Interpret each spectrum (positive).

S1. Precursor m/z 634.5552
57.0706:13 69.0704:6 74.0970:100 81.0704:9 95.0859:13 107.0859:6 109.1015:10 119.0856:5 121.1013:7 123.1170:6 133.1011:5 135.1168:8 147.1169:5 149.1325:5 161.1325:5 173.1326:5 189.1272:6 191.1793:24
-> By mass alone: 119.0856 C9H11+, 109.1015 C8H13+, 107.0859 C8H11+, 95.0859 C7H11+, 81.0704 C6H9+. No formula scored well. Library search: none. It comes off at 751 s.

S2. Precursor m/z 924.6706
67.0549:95[C5H7+] 69.0705:46[C5H9+] 74.0970:51[C4H12N+] 79.0548:85[C6H7+] 81.0704:100[C6H9+] 91.0547:96[C7H7+] 93.0703:90[C7H9+] 95.0859:80[C7H11+] 105.0702:92[C8H9+] 107.0858:58[C8H11+] 109.1015:36[C8H13+] 117.0701:46[C9H9+] 119.0857:70[C9H11+] 131.0856:60 133.1012:50 145.1012:56 154.1226:44[C9H16NO+] 159.1168:44
-> Ion formula probably C50H95NNaO12+. This ion alone may not settle the call. It comes off at 740 s.

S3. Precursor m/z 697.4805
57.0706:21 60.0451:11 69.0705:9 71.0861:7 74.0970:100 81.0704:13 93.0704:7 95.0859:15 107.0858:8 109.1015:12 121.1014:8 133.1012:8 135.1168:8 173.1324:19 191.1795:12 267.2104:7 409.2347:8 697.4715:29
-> By mass alone: 109.1015 C8H13+, 107.0858 C8H11+, 95.0859 C7H11+, 93.0704 C7H9+, 81.0704 C6H9+. No formula scored well. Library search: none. It comes off at 744 s.

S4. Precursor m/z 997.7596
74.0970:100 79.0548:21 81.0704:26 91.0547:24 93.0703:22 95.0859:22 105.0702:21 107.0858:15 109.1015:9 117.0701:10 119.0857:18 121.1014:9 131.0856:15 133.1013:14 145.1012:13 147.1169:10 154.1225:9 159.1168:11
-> By mass alone: 154.1225 C9H16NO+, 119.0857 C9H11+, 117.0701 C9H9+, 109.1015 C8H13+, 107.0858 C8H11+, 105.0702 C8H9+, 95.0859 C7H11+, 93.0703 C7H9+, 91.0547 C7H7+, 81.0704 C6H9+. No formula scored well. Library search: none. It comes off at 739 s.

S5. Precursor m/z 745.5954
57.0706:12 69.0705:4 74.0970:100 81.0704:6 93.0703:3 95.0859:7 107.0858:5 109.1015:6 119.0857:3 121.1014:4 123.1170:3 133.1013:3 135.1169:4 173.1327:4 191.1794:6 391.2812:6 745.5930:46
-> By mass alone: 109.1015 C8H13+, 95.0859 C7H11+. No formula scored well. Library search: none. It comes off at 742 s.

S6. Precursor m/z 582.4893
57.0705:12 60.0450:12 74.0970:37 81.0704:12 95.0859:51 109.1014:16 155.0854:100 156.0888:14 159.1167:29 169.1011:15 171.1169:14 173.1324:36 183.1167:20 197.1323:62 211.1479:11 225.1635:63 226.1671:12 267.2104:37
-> By mass alone: 169.1011 C13H13+, 155.0854 C12H11+, 109.1014 C8H13+, 95.0859 C7H11+, 81.0704 C6H9+, 74.0970 C4H12N+. Tentative formulas, best first: C38H64NO3+, score 0.27. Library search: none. It comes off at 737 s.

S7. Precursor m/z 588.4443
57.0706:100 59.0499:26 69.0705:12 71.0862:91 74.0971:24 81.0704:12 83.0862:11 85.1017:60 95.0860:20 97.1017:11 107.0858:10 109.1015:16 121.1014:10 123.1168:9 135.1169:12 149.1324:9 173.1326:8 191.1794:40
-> By mass alone: 109.1015 C8H13+, 107.0858 C8H11+, 97.1017 C7H13+, 95.0860 C7H11+, 85.1017 C6H13+. No formula scored well. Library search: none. It comes off at 734 s.

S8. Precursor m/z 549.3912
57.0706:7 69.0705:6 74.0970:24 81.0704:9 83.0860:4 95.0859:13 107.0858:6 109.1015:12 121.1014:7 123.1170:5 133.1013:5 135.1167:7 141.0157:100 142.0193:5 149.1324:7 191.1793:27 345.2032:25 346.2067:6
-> By mass alone: 109.1015 C8H13+, 107.0858 C8H11+, 95.0859 C7H11+. No formula scored well. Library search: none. It comes off at 749 s.

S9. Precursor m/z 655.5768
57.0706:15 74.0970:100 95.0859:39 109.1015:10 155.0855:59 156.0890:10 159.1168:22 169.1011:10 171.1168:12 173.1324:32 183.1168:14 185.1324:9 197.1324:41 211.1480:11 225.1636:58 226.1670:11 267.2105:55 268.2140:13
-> By mass alone: 169.1011 C13H13+, 155.0855 C12H11+, 109.1015 C8H13+, 95.0859 C7H11+. No formula scored well. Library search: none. It comes off at 738 s.

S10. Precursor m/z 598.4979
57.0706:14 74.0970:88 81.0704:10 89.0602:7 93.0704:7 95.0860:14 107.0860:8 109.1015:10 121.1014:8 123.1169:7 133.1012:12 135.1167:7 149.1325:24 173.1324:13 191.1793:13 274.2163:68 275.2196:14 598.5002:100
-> By mass alone: 109.1015 C8H13+, 107.0860 C8H11+, 95.0860 C7H11+, 93.0704 C7H9+, 89.0602 C4H9O2+, 81.0704 C6H9+. No formula scored well. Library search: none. It comes off at 736 s.

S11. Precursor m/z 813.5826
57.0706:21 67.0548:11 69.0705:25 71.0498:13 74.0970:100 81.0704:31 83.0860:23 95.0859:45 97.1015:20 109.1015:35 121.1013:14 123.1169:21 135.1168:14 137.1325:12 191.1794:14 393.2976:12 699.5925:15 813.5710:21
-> By mass alone: 137.1325 C10H17+, 109.1015 C8H13+, 97.1015 C7H13+, 95.0859 C7H11+, 83.0860 C6H11+, 81.0704 C6H9+. No formula scored well. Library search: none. It comes off at 750 s.

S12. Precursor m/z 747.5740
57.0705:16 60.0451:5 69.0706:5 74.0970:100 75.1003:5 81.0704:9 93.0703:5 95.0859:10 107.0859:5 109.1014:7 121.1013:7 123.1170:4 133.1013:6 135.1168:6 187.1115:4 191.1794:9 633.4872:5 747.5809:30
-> By mass alone: 109.1014 C8H13+, 107.0859 C8H11+, 95.0859 C7H11+, 93.0703 C7H9+, 81.0704 C6H9+. No formula scored well. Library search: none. It comes off at 749 s.

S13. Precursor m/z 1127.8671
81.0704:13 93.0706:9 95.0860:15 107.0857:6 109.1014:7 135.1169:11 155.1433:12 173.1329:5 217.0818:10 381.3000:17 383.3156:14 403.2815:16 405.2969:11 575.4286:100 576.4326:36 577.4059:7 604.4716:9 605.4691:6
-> Ion formula probably C66H120NaO12+. This ion alone may not settle the call. Much of the strong signal is not assigned to this ion. It comes off at 734 s.

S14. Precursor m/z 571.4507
69.0705:11[C5H9+] 74.0970:36 81.0705:16[C6H9+] 95.0859:31[C7H11+] 107.0858:12[C8H11+] 109.1015:24[C8H13+] 121.1012:18 133.1011:16 135.1168:21 149.1325:19 163.1481:13[C12H19+] 191.1793:100[C14H23+] 192.1829:15 375.2673:11 415.2987:15[C30H39O+ (C10H20O lost)] 553.4400:43[C40H57O+ (H2O lost)] 554.4431:22 571.4511:73[C40H59O2+ precursor]
-> Ion C40H59O2+, likely [M+H]+ of C40H58O2; structure open. It comes off at 739 s.

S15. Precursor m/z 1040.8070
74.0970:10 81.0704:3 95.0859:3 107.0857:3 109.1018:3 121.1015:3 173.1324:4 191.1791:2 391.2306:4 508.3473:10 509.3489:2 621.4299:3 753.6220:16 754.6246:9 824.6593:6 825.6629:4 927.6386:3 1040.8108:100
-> By mass alone: 109.1018 C8H13+, 107.0857 C8H11+, 95.0859 C7H11+, 81.0704 C6H9+. No formula scored well. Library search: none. It comes off at 751 s.

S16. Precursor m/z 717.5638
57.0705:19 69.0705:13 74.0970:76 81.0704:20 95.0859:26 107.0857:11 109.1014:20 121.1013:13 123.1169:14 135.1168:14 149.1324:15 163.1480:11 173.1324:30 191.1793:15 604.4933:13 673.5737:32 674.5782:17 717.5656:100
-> Precursor loses CO2 to 673.5737. By mass alone: 163.1480 C12H19+, 109.1014 C8H13+, 107.0857 C8H11+, 95.0859 C7H11+, 81.0704 C6H9+. No formula scored well. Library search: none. It comes off at 735 s.

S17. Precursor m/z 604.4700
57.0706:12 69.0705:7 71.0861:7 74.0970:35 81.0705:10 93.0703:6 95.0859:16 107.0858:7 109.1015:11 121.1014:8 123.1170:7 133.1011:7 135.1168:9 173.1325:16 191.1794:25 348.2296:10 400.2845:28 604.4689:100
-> By mass alone: 109.1015 C8H13+, 107.0858 C8H11+, 95.0859 C7H11+, 93.0703 C7H9+. No formula scored well. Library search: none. It comes off at 738 s.

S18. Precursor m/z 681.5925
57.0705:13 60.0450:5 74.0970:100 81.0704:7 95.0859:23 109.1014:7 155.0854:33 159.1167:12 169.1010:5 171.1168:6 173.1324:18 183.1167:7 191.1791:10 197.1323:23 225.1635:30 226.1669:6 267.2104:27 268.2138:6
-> Tentative formulas, best first: C44H77N2O3+, score 0.64. The first would be C44H76N2O3 as [M+H]+. If C44H77N2O3+: main product ions: 267.2104 C20H27+, 225.1635 C17H21+, 197.1323 C15H17+, 191.1791 C14H23+, 183.1167 C14H15+, 169.1010 C13H13+, 155.0854 C12H11+, 109.1014 C8H13+, 95.0859 C7H11+, 81.0704 C6H9+, 74.0970 C4H12N+, 60.0450 C2H6NO+, 57.0705 C4H9+. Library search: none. It comes off at 737 s.

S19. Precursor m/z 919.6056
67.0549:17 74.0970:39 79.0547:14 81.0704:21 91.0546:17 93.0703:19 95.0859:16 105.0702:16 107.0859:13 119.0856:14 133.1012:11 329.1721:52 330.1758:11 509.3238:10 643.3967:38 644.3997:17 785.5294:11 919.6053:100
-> By mass alone: 119.0856 C9H11+, 107.0859 C8H11+, 105.0702 C8H9+, 95.0859 C7H11+, 93.0703 C7H9+, 91.0546 C7H7+, 81.0704 C6H9+, 79.0547 C6H7+. No formula scored well. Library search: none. It comes off at 736 s.

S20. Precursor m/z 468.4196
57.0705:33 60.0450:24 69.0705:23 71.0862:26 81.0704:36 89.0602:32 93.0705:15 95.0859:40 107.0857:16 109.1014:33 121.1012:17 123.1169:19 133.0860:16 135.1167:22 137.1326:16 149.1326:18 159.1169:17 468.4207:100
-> By mass alone: 137.1326 C10H17+, 109.1014 C8H13+, 107.0857 C8H11+, 95.0859 C7H11+, 89.0602 C4H9O2+. No formula scored well. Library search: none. It comes off at 751 s.

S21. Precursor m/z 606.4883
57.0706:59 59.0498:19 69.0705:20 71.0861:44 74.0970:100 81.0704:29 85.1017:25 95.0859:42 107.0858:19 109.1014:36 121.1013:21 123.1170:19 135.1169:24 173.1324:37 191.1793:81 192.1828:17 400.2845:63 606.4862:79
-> By mass alone: 109.1014 C8H13+, 107.0858 C8H11+, 95.0859 C7H11+, 85.1017 C6H13+, 81.0704 C6H9+. No formula scored well. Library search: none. It comes off at 747 s.

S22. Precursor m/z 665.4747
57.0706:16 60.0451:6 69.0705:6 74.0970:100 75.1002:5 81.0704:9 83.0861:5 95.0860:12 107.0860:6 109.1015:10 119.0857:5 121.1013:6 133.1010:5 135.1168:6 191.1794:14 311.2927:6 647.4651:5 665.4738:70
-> By mass alone: 109.1015 C8H13+, 107.0860 C8H11+, 95.0860 C7H11+, 81.0704 C6H9+. No formula scored well. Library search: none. It comes off at 747 s.

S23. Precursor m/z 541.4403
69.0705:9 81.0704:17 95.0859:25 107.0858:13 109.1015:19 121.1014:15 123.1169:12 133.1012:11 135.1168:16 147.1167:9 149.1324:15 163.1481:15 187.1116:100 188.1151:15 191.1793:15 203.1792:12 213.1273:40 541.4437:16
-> Tentative formulas, best first: C39H57O+, score 0.76. If C39H57O+: fragments: 213.1273 C15H17O+, 203.1792 C15H23+, 191.1793 C14H23+, 187.1116 C13H15O+, 163.1481 C12H19+, 109.1015 C8H13+, 107.0858 C8H11+, 95.0859 C7H11+, 81.0704 C6H9+, 69.0705 C5H9+. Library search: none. It comes off at 736 s.

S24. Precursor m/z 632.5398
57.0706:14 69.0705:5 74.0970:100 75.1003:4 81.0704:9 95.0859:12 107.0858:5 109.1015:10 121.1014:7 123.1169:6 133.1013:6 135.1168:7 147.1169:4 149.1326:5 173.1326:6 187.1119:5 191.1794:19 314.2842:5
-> By mass alone: 109.1015 C8H13+, 107.0858 C8H11+, 95.0859 C7H11+, 81.0704 C6H9+. No formula scored well. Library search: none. It comes off at 739 s.

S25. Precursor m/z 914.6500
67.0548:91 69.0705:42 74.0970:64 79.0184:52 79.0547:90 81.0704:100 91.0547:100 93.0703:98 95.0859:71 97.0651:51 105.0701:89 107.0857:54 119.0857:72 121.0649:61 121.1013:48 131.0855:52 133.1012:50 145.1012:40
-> By mass alone: 121.0649 C8H9O+, 119.0857 C9H11+, 107.0857 C8H11+, 105.0701 C8H9+, 97.0651 C6H9O+, 95.0859 C7H11+, 93.0703 C7H9+, 91.0547 C7H7+, 81.0704 C6H9+, 79.0547 C6H7+, 79.0184 C5H3O+, 74.0970 C4H12N+. No formula scored well. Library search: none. It comes off at 739 s.

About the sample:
Source given for the study: environmental samples
Instrument: Q Exactive HF
Preparation in this study: Soil extracts analysed by LC-MS/MS on a Q Exactive HF in positive mode.
Method: positive mode LC-MS/MS, Q Exactive HF
Material: forest soil
Setting: forest
Project: Tuebingen Forest Soil Meta-Metabolome
Tags: Soil, Meta-Metabolome
Repository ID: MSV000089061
